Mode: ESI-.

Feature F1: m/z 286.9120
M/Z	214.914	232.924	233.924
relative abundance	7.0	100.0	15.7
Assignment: Reads as inorganic or metal-containing ion. Elutes at 1.3 min. CE 30.

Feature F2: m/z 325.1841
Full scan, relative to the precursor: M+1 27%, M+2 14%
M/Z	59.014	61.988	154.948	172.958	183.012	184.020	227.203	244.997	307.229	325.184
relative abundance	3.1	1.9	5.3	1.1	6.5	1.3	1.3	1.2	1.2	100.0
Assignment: Tentative composition C18H29O3S-. Elutes at 1.3 min. CE 30.

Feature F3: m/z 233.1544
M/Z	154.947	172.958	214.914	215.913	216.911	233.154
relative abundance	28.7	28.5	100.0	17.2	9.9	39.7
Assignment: Reads as inorganic or metal-containing ion. The spectrum may be mixed. Elutes at 1.3 min. CE 30.

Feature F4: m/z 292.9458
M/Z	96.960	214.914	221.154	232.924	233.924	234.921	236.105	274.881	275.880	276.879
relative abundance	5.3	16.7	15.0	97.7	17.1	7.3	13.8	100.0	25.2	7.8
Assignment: Reads as inorganic or metal-containing ion. The spectrum may be mixed. Elutes at 1.3 min. CE 30.

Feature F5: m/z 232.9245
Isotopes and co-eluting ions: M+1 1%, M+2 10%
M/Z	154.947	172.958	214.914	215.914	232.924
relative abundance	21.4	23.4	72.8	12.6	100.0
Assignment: Reads as inorganic or metal-containing ion. Elutes at 1.3 min. CE 30.

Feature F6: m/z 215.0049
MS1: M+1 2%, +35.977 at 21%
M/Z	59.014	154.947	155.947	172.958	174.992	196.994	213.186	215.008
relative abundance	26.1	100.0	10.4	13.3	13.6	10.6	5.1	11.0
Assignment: Neutral losses: H2O to 196.994, C3H6 to 172.958. Formula candidates: C8H8ClN2OS- (score 0.54, explains 41%); C5H11O5S2- (score 0.18, explains 53%); C7H8N2O2PS- (score 0.12, explains 53%). Top candidate: [M-H]- of C8H9ClN2OS. Assuming C8H8ClN2OS-: fragment formulas: 196.994 C8H6ClN2S-, 172.958 C5H2ClN2OS-. Elutes at 1.3 min. CE 30.

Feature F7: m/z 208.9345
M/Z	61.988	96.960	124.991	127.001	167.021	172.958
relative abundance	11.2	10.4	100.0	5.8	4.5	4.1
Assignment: Formula candidates: C5H3Cl2N2OS- (score 0.25, explains 45%). Elutes at 1.3 min. CE 30.

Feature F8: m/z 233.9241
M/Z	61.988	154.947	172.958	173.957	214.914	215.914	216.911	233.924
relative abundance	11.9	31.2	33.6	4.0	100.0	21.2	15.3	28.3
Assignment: Reads as inorganic or metal-containing ion. The spectrum may be mixed. Elutes at 1.3 min. CE 30.

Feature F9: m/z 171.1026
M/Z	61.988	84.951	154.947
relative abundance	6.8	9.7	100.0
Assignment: Tentative composition C9H15O3-. Some main peaks are unassigned, so the spectrum may be mixed. The spectrum may be mixed. Elutes at 1.3 min. CE 30.

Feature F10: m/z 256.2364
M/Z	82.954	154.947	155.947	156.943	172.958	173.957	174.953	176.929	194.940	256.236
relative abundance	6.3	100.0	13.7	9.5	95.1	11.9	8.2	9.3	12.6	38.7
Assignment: Composition C16H31O2-; not identified further. The selected precursor is its M+1 isotope peak. The spectrum may be mixed. Elutes at 1.3 min. CE 30.

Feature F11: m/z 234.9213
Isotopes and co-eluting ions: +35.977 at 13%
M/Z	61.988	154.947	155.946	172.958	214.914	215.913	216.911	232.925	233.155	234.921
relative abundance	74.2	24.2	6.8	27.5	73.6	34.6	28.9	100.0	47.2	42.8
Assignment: Reads as inorganic or metal-containing ion. Elutes at 1.3 min. CE 30.

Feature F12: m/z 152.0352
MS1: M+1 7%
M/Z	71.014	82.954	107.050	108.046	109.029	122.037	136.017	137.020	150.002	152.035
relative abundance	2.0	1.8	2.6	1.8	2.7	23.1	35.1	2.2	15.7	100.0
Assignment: Tentatively 4-methyl-2-nitrophenol, Cc1ccc(O)c([N+](=O)[O-])c1 or a related isomer (C7H7NO3, [M-H]-). Elutes at 1.3 min. CE 30.

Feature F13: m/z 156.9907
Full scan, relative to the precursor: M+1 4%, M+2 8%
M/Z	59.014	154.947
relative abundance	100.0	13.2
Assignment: Neutral losses: H3PO4 to 59.014. Low-mass fragments fit 59.014 C2H3O2-. Elutes at 1.3 min. CE 30.

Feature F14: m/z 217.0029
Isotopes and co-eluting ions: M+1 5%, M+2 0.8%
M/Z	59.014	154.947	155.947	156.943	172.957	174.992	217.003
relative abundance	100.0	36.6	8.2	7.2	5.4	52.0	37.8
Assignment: Neutral losses: C2H2O to 174.992. Low-mass fragments fit 59.014 C2H3O2-. Elutes at 1.4 min. CE 30.

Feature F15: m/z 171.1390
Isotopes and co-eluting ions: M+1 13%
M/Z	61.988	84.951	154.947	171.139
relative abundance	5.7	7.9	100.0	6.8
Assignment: C10H19O2-; most likely C10H20O2 as [M-H]-. No structure assigned. Some main peaks are unassigned, so the spectrum may be mixed. Elutes at 1.4 min. CE 30.

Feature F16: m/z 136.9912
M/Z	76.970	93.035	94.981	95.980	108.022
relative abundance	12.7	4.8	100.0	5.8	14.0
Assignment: Reads as inorganic or metal-containing ion. Elutes at 1.4 min. CE 30.

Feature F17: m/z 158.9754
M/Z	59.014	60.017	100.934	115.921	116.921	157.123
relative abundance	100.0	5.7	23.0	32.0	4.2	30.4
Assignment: Not annotated. The spectrum may be mixed. Elutes at 1.4 min. CE 30.

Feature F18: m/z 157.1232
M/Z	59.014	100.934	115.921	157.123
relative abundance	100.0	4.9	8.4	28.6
ion	C2H3O2-	-	-	C9H17O2- precursor
Assignment: [M-H]- of C9H18O2; best candidate, uncertain: Heptyl acetate, CCCCCCCOC(C)=O. The spectrum may be mixed. Elutes at 1.5 min. CE 30.
Candidates for C9H18O2 [M-H]-, with the chance of each: Heptyl acetate, CCCCCCCOC(C)=O 0.66 | not listed 0.34

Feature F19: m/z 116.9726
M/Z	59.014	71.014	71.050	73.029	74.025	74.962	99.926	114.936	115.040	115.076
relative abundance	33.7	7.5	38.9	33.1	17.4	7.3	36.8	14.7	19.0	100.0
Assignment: Unknown. Elutes at 1.5 min. CE 30.

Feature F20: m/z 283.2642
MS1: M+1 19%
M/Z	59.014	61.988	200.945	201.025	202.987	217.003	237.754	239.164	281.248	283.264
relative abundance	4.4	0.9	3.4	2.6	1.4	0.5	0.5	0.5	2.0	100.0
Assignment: Composition C18H35O2-; not identified further. Elutes at 1.5 min. CE 30.

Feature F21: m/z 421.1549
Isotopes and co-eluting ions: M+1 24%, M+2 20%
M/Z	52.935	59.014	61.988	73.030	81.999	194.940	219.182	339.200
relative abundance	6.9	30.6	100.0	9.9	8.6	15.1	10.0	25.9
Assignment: Low-mass fragments fit 73.030 C3H5O2-, 59.014 C2H3O2-. Elutes at 1.5 min. CE 30.

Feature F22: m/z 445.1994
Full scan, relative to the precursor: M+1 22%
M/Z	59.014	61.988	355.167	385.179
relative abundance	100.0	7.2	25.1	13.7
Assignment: Neutral losses: C2H4O2 to 385.179. Low-mass fragments fit 59.014 C2H3O2-. Elutes at 1.5 min. CE 30.

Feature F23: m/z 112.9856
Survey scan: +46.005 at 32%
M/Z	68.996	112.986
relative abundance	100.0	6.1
ion	CF3-	C2F3O2- precursor
Assignment: [M-H]- of C2HF3O2; best candidate, uncertain: Trifluoroacetic acid, O=C(O)C(F)(F)F. Likely class: Carboxylic acids and derivatives. Elutes at 1.6 min. CE 30.
Candidates for C2HF3O2 [M-H]-, with the chance of each: Trifluoroacetic acid, O=C(O)C(F)(F)F 0.69 | not listed 0.31

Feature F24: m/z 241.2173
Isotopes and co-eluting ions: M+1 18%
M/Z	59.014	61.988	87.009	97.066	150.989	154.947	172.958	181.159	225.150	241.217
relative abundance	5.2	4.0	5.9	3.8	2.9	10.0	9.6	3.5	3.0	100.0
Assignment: Tentative composition C15H29O2-. Elutes at 1.6 min. CE 30.

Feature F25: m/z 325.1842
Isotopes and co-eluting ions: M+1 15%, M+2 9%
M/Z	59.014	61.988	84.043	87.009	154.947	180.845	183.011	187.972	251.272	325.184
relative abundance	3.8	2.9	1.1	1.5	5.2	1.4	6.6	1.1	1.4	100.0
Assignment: Tentative composition C18H29O3S-. Elutes at 1.6 min. CE 30.

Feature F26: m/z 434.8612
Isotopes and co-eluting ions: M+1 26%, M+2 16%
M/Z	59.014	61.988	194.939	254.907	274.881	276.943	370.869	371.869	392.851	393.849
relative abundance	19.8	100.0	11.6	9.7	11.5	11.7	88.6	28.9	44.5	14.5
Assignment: Reads as inorganic or metal-containing ion. Elutes at 1.7 min. CE 30.

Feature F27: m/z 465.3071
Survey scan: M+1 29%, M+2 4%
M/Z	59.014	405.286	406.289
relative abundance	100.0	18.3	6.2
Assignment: Neutral losses: C2H4O2 to 405.286. Formula candidates: C23H45O9- (score 0.82, explains 61%). Assuming C23H45O9-: fragments: 405.286 C21H41O7-, 59.014 C2H3O2-. Elutes at 1.7 min. CE 30.

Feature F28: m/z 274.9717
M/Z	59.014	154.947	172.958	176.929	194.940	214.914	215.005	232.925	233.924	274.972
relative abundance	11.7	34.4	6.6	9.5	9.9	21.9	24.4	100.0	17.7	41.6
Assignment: Reads as inorganic or metal-containing ion. Elutes at 1.7 min. CE 30.

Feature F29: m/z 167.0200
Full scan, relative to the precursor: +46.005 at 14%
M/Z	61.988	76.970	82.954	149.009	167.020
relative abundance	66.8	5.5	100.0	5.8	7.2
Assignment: Likely magnesium adduct ion: MgC3H10NO3Cl-. Elutes at 1.7 min. CE 30.

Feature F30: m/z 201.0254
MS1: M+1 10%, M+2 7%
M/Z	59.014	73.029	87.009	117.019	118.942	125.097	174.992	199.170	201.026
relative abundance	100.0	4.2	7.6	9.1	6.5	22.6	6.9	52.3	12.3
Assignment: Unknown. Elutes at 1.7 min. CE 30.

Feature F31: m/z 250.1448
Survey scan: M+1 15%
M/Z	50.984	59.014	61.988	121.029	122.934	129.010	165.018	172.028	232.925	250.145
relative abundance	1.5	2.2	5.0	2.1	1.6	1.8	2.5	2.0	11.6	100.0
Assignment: Tentative composition C14H20NO3-. Elutes at 1.7 min. CE 30.

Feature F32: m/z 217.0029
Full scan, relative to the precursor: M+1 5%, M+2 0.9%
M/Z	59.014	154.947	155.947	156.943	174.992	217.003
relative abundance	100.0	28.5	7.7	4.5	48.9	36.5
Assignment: Neutral losses: C2H2O to 174.992. Low-mass fragments fit 59.014 C2H3O2-. Elutes at 1.7 min. CE 30.

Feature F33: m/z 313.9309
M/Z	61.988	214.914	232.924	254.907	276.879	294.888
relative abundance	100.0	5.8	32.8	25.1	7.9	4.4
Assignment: Reads as inorganic or metal-containing ion. Elutes at 1.7 min. CE 30.

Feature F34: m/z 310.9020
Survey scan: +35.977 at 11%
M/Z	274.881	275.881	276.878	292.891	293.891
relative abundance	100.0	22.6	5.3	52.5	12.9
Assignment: Reads as inorganic or metal-containing ion. Elutes at 1.7 min. CE 30.

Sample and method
Source: Homo sapiens
Instrument: Thermo Q Exactive Orbitrap
Preparation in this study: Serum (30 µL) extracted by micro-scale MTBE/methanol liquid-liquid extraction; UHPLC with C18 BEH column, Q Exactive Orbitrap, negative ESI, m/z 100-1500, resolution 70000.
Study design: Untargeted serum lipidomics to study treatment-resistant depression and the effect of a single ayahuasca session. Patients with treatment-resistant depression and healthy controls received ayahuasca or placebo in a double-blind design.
Sample metadata: clinical group: healthy control; material: blood serum; treatment: placebo; chromatography: Reversed phase; ACQUITY UPLC BEH C18 (50 x 2.1 mm, 1.7 µm)
Title: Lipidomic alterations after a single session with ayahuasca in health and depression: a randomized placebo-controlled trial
